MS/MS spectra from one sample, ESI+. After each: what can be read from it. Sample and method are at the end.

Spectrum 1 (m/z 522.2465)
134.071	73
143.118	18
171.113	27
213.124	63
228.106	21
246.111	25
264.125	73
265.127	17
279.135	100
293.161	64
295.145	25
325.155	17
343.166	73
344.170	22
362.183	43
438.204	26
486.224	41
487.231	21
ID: Neutral losses: 2 H2O to 486.224. Tentative formulas, best first: C25H36N3O9+ (100% of fragment height). It comes off at 3.0 min.

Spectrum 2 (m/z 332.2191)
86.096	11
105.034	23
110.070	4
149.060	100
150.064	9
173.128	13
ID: Ion C15H30N3O5+, likely [M+H]+ of C15H29N3O5; structure open. A better scan would help confirm this. (p = 0.90). It comes off at 3.0 min.
Assigned peaks: 86.096 C5H12N+; 105.034 C7H5O+; 110.070 C5H8N3+; 149.060 C9H9O2+; 173.128 C8H17N2O2+
Possible structures for C15H29N3O5 [M+H]+ (probability): Ser-Leu-Leu, CC(C)CC(NC(=O)C(CC(C)C)NC(=O)C(N)CO)C(=O)O, p=0.12; Ser-Ile-Leu, CCC(C)C(NC(=O)C(N)CO)C(=O)NC(CC(C)C)C(=O)O, p=0.04; Ser-Leu-Ile, CCC(C)C(NC(=O)C(CC(C)C)NC(=O)C(N)CO)C(=O)O, p=0.03; Ser-Ile-Ile, CCC(C)C(NC(=O)C(NC(=O)C(N)CO)C(C)CC)C(=O)O, p=0.03; none of these, p=0.78

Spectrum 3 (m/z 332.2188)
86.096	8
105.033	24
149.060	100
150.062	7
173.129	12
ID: Ion C15H30N3O5+, likely [M+H]+ of C15H29N3O5; structure open. A better scan would help confirm this. (p = 0.91). It comes off at 3.0 min.
Assigned peaks: 86.096 C5H12N+; 105.033 C7H5O+; 149.060 C9H9O2+; 173.129 C8H17N2O2+
Possible structures for C15H29N3O5 [M+H]+ (probability): Ser-Leu-Leu, CC(C)CC(NC(=O)C(CC(C)C)NC(=O)C(N)CO)C(=O)O, p=0.14; Ser-Ile-Leu, CCC(C)C(NC(=O)C(N)CO)C(=O)NC(CC(C)C)C(=O)O, p=0.04; Ser-Leu-Ile, CCC(C)C(NC(=O)C(CC(C)C)NC(=O)C(N)CO)C(=O)O, p=0.04; Ser-Ile-Ile, CCC(C)C(NC(=O)C(NC(=O)C(N)CO)C(C)CC)C(=O)O, p=0.03; none of these, p=0.75

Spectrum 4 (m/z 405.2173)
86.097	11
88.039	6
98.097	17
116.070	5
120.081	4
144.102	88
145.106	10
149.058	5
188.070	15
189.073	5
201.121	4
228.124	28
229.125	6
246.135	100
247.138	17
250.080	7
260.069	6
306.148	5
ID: Low-mass fragments fit 116.070 C5H10NO2+, 98.097 C6H12N+, 88.039 C3H6NO2+, 86.097 C5H12N+. It comes off at 3.0 min.

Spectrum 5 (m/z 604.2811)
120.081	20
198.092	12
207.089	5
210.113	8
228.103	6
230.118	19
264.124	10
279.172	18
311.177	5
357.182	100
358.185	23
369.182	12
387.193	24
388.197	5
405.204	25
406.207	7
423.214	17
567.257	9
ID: Tentative formulas, best first: C28H46NO11S+ (96% of fragment height). It comes off at 3.0 min.

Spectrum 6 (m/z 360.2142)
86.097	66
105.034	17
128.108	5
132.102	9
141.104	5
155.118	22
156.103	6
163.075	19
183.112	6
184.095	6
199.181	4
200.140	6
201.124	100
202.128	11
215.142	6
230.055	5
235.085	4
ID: Tentatively Asp-Leu-Ile, CCC(C)C(NC(=O)C(CC(C)C)NC(=O)C(N)CC(=O)O)C(=O)O or a related isomer (C16H29N3O6, [M+H]+). (p = 0.51). It comes off at 3.1 min.
Assigned peaks: 86.097 C5H12N+; 105.034 C7H5O+; 128.108 C7H14NO+; 132.102 C6H14NO2+; 141.104 C7H13N2O+; 155.118 C8H15N2O+; 156.103 C8H14NO2+; 163.075 C10H11O2+; 183.112 C9H15N2O2+; 184.095 C4H14N3O5+; 199.181 C11H23N2O+; 200.140 C9H18N3O2+; 201.124 C9H17N2O3+

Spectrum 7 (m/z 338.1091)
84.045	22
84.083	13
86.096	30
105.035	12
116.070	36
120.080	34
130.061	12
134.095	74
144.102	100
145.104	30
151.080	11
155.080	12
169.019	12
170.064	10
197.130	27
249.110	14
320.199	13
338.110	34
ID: Low-mass fragments fit 116.070 C5H10NO2+, 86.096 C5H12N+. Possible markers: 86.096 (leucine or isoleucine immonium). It comes off at 3.1 min.

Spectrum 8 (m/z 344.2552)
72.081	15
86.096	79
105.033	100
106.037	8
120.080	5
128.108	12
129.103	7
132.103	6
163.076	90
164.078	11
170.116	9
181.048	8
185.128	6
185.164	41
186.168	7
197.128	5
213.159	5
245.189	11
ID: Ion C17H34N3O4+, likely [M+H]+ of C17H33N3O4; structure open. A better scan would help confirm this. (p = 0.93). It comes off at 3.2 min.
Assigned peaks: 72.081 C4H10N+; 86.096 C5H12N+; 105.033 C7H5O+; 120.080 C8H10N+; 128.108 C7H14NO+; 129.103 C6H13N2O+; 132.103 C6H14NO2+; 163.076 C10H11O2+; 170.116 C9H16NO2+; 185.128 C9H17N2O2+; 185.164 C10H21N2O+; 197.128 C10H17N2O2+; 213.159 C11H21N2O2+
Possible structures for C17H33N3O4 [M+H]+ (probability): Leu-Leu-Val, CC(C)CC(N)C(=O)NC(CC(C)C)C(=O)NC(C(=O)O)C(C)C, p=0.05; Ile-Leu-Val, CCC(C)C(N)C(=O)NC(CC(C)C)C(=O)NC(C(=O)O)C(C)C, p=0.03; Leu-Ile-Val, CCC(C)C(NC(=O)C(N)CC(C)C)C(=O)NC(C(=O)O)C(C)C, p=0.03; none of these, p=0.89

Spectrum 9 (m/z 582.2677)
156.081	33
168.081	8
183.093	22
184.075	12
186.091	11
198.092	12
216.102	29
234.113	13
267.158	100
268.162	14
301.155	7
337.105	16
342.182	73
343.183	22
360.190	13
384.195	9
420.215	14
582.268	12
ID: Neutral losses: C6H10O5 to 420.215. It comes off at 3.4 min.

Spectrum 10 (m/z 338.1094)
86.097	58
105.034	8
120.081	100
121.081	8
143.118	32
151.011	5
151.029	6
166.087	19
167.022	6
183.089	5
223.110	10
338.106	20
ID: Low-mass fragments fit 120.081 C8H10N+, 86.097 C5H12N+. Possible markers: 120.081 (phenylalanine immonium), 86.097 (leucine or isoleucine immonium). It comes off at 3.4 min.

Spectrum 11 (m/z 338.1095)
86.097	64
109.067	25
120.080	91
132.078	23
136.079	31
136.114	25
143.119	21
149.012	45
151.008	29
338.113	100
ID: Low-mass fragments fit 136.114 C9H14N+, 86.097 C5H12N+. Possible markers: 86.097 (leucine or isoleucine immonium). It comes off at 3.4 min.

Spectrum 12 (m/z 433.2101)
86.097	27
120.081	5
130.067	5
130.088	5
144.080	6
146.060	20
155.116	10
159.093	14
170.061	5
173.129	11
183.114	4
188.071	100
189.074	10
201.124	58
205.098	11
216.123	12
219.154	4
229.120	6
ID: Tentatively CCC(C)C(N)C(=O)NC(CC(=O)O)C(=O)NC(Cc1c[nH]c2ccccc12)C(=O)O or a related isomer (C21H28N4O6, [M+H]+). (p = 0.51). It comes off at 3.4 min.
Assigned peaks: 86.097 C5H12N+; 120.081 C8H10N+; 130.067 C9H8N+; 130.088 C6H12NO2+; 144.080 C10H10N+; 146.060 C9H8NO+; 159.093 C10H11N2+; 170.061 C11H8NO+; 173.129 C8H17N2O2+; 183.114 C9H15N2O2+; 188.071 C11H10NO2+; 201.124 C9H17N2O3+; 205.098 C11H13N2O2+; 216.123 C10H18NO4+

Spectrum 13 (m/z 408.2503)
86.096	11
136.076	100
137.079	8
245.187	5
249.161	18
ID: Tentatively Tyr-Leu-Ile, CCC(C)C(NC(=O)C(CC(C)C)NC(=O)C(N)Cc1ccc(O)cc1)C(=O)O or a related isomer (C21H33N3O5, [M+H]+). (p = 0.52). It comes off at 3.4 min.
Assigned peaks: 86.096 C5H12N+; 136.076 C8H10NO+; 245.187 C12H25N2O3+; 249.161 C14H21N2O2+
Possible structures for C21H33N3O5 [M+H]+ (probability): Tyr-Leu-Leu, CC(C)CC(NC(=O)C(CC(C)C)NC(=O)C(N)Cc1ccc(O)cc1)C(=O)O, p=0.04; Tyr-Leu-Ile, CCC(C)C(NC(=O)C(CC(C)C)NC(=O)C(N)Cc1ccc(O)cc1)C(=O)O, p=0.04; Neurotensin 11-13, CCC(C)C(NC(=O)C(N)Cc1ccc(O)cc1)C(=O)NC(CC(C)C)C(=O)O, p=0.03; Leu-Tyr-Ile, CCC(C)C(NC(=O)C(Cc1ccc(O)cc1)NC(=O)C(N)CC(C)C)C(=O)O, p=0.03; none of these, p=0.86

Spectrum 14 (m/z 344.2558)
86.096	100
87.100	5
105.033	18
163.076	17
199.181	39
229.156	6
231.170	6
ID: Tentatively Leu-Ile-Val, CCC(C)C(NC(=O)C(N)CC(C)C)C(=O)NC(C(=O)O)C(C)C or a related isomer (C17H33N3O4, [M+H]+). (p = 0.52). It comes off at 3.5 min.
Assigned peaks: 86.096 C5H12N+; 105.033 C7H5O+; 163.076 C10H11O2+; 199.181 C11H23N2O+; 229.156 C11H21N2O3+; 231.170 C11H23N2O3+
Possible structures for C17H33N3O4 [M+H]+ (probability): Ile-Ile-Val, CCC(C)C(N)C(=O)NC(C(=O)NC(C(=O)O)C(C)C)C(C)CC, p=0.18; Leu-Ile-Val, CCC(C)C(NC(=O)C(N)CC(C)C)C(=O)NC(C(=O)O)C(C)C, p=0.07; Ile-Leu-Val, CCC(C)C(N)C(=O)NC(CC(C)C)C(=O)NC(C(=O)O)C(C)C, p=0.07; Leu-Leu-Val, CC(C)CC(N)C(=O)NC(CC(C)C)C(=O)NC(C(=O)O)C(C)C, p=0.05; none of these, p=0.63

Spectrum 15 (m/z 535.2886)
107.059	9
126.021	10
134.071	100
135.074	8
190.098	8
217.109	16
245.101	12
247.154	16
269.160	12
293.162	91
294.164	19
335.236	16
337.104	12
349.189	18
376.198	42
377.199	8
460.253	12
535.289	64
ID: Neutral losses: C2H5NO2 to 460.253. Tentative formulas, best first: C24H43N2O11+ (97% of fragment height). It comes off at 3.6 min.

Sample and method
Sample origin: Homo sapiens
Mass spectrometer: maXis
Preparation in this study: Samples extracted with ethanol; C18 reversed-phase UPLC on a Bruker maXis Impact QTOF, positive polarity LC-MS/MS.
Clinical group: healthy late preterm infant
Method: C18 RP-UPLC maXis Impact positive mode
Material: feces
Tags: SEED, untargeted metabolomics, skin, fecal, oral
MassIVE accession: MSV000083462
